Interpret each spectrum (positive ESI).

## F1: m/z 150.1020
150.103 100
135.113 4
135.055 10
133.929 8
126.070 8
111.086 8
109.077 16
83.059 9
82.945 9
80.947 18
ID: Best ion formula, uncertain: C8H12N3+. A better scan would help confirm this. It comes off at 13.9 min.

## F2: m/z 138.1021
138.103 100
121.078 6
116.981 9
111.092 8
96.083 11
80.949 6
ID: Best ion formula, uncertain: C7H12N3+. A better scan would help confirm this. It comes off at 13.9 min.

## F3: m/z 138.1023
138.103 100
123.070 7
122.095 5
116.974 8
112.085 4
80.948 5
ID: Best ion formula, uncertain: C7H12N3+. A better scan would help confirm this. It comes off at 13.9 min.

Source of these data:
Source: Citrus sinensis
MS platform: maXis 4G
Preparation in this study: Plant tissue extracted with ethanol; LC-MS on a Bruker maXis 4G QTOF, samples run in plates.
Material: Leaf
Hlb disease rating: 4
Strain: Valencia
Genotype: rootstock: Swingle
Health: Sick
Dataset: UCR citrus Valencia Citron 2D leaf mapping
